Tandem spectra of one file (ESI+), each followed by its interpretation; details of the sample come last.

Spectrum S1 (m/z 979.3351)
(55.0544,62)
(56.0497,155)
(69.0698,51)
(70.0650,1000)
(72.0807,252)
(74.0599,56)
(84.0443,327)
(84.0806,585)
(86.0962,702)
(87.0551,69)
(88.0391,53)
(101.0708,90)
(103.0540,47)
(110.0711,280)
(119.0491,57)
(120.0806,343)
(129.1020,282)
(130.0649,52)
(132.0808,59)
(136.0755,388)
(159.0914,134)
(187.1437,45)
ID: Fragments with one fitting formula: 159.0914 C10H11N2+, 136.0755 C8H10NO+, 132.0808 C9H10N+, 130.0649 C9H8N+, 110.0711 C5H8N3+, 101.0708 C4H9N2O+, 88.0391 C3H6NO2+, 87.0551 C3H7N2O+, 86.0962 C5H12N+, 84.0806 C5H10N+, 84.0443 C4H6NO+, 74.0599 C3H8NO+, 72.0807 C4H10N+, 70.0650 C4H8N+, 69.0698 C5H9+, 56.0497 C3H6N+, 55.0544 C4H7+. No confident formula. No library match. Eluted at 299 s.

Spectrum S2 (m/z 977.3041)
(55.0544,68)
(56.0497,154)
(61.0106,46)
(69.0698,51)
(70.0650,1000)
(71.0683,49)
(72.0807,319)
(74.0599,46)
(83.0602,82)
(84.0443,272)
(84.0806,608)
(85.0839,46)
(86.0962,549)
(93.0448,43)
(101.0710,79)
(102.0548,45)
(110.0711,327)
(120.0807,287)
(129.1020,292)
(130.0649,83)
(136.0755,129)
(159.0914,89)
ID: Fragments with one fitting formula: 159.0914 C10H11N2+, 136.0755 C8H10NO+, 130.0649 C9H8N+, 110.0711 C5H8N3+, 101.0710 C4H9N2O+, 86.0962 C5H12N+, 84.0806 C5H10N+, 84.0443 C4H6NO+, 83.0602 C4H7N2+, 72.0807 C4H10N+, 70.0650 C4H8N+, 69.0698 C5H9+, 56.0497 C3H6N+, 55.0544 C4H7+. No confident formula. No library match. Eluted at 300 s.

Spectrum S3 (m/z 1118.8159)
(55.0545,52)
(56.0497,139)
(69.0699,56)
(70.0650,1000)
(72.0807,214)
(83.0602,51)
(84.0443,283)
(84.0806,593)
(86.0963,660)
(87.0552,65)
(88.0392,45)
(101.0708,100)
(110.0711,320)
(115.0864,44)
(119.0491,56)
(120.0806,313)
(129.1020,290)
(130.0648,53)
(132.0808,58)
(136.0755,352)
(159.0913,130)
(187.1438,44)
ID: Fragments with one fitting formula: 159.0913 C10H11N2+, 136.0755 C8H10NO+, 132.0808 C9H10N+, 130.0648 C9H8N+, 110.0711 C5H8N3+, 101.0708 C4H9N2O+, 87.0552 C3H7N2O+, 86.0963 C5H12N+, 84.0806 C5H10N+, 84.0443 C4H6NO+, 83.0602 C4H7N2+, 72.0807 C4H10N+, 70.0650 C4H8N+, 69.0699 C5H9+, 56.0497 C3H6N+, 55.0545 C4H7+. No confident formula. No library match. Eluted at 300 s.

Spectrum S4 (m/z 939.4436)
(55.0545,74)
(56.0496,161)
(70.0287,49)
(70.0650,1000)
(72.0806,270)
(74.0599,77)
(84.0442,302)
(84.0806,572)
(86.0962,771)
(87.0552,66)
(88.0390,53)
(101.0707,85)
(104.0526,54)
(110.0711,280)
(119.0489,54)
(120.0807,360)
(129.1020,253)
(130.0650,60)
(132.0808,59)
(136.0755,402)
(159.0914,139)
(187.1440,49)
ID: Fragments with one fitting formula: 159.0914 C10H11N2+, 136.0755 C8H10NO+, 132.0808 C9H10N+, 130.0650 C9H8N+, 110.0711 C5H8N3+, 101.0707 C4H9N2O+, 88.0390 C3H6NO2+, 87.0552 C3H7N2O+, 86.0962 C5H12N+, 84.0806 C5H10N+, 84.0442 C4H6NO+, 74.0599 C3H8NO+, 72.0806 C4H10N+, 70.0650 C4H8N+, 56.0496 C3H6N+, 55.0545 C4H7+. No confident formula. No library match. Eluted at 300 s.

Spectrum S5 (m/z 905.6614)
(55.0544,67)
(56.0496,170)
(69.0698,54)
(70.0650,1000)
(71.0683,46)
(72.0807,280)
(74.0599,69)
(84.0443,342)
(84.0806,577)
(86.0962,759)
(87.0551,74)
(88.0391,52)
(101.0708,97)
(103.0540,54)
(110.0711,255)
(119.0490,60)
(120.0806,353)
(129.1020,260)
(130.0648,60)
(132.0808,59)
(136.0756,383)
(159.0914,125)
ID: Fragments with one fitting formula: 159.0914 C10H11N2+, 136.0756 C8H10NO+, 132.0808 C9H10N+, 130.0648 C9H8N+, 110.0711 C5H8N3+, 103.0540 C8H7+, 101.0708 C4H9N2O+, 88.0391 C3H6NO2+, 87.0551 C3H7N2O+, 86.0962 C5H12N+, 84.0806 C5H10N+, 84.0443 C4H6NO+, 74.0599 C3H8NO+, 72.0807 C4H10N+, 70.0650 C4H8N+, 69.0698 C5H9+, 56.0496 C3H6N+, 55.0544 C4H7+. No confident formula. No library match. Eluted at 301 s.

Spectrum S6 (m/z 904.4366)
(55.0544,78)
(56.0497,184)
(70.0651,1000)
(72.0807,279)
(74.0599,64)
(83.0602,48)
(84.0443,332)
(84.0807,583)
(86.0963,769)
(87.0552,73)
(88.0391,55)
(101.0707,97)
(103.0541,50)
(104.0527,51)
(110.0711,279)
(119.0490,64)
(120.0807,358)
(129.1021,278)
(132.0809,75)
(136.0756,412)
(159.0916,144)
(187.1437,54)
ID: Fragments with one fitting formula: 159.0916 C10H11N2+, 136.0756 C8H10NO+, 132.0809 C9H10N+, 110.0711 C5H8N3+, 103.0541 C8H7+, 101.0707 C4H9N2O+, 88.0391 C3H6NO2+, 87.0552 C3H7N2O+, 86.0963 C5H12N+, 84.0807 C5H10N+, 84.0443 C4H6NO+, 74.0599 C3H8NO+, 72.0807 C4H10N+, 70.0651 C4H8N+, 56.0497 C3H6N+, 55.0544 C4H7+. No confident formula. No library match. Eluted at 303 s.

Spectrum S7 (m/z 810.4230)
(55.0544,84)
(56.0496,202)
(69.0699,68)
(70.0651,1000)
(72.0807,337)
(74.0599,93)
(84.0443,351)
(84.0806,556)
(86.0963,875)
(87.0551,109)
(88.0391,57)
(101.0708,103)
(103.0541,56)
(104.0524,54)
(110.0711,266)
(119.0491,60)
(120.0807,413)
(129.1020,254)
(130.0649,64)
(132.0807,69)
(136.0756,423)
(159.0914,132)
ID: Fragments with one fitting formula: 159.0914 C10H11N2+, 136.0756 C8H10NO+, 132.0807 C9H10N+, 130.0649 C9H8N+, 110.0711 C5H8N3+, 103.0541 C8H7+, 101.0708 C4H9N2O+, 88.0391 C3H6NO2+, 87.0551 C3H7N2O+, 86.0963 C5H12N+, 84.0806 C5H10N+, 84.0443 C4H6NO+, 74.0599 C3H8NO+, 72.0807 C4H10N+, 70.0651 C4H8N+, 69.0699 C5H9+, 56.0496 C3H6N+, 55.0544 C4H7+. No confident formula. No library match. Eluted at 303 s.

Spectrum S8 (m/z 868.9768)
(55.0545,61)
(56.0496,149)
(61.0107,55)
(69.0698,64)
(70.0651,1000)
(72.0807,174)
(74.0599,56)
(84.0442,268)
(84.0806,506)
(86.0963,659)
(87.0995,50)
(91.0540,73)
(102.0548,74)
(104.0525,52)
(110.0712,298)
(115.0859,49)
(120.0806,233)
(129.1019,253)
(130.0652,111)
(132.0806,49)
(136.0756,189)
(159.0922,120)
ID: Fragments with one fitting formula: 136.0756 C8H10NO+, 130.0652 C9H8N+, 110.0712 C5H8N3+, 102.0548 C4H8NO2+, 91.0540 C7H7+, 86.0963 C5H12N+, 84.0806 C5H10N+, 84.0442 C4H6NO+, 74.0599 C3H8NO+, 72.0807 C4H10N+, 70.0651 C4H8N+, 69.0698 C5H9+, 56.0496 C3H6N+, 55.0545 C4H7+. No confident formula. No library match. Eluted at 300 s.

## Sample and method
Species: Mus musculus
Instrument: Q Exactive
Preparation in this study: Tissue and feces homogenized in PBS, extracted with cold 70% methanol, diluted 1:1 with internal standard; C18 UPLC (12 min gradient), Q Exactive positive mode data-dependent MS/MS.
Run details: extract: 70% methanol; material: liver; genotype: wild type
Project: BAAT knockout mouse metabolome
Tags: Mouse, bile acid, BAAT
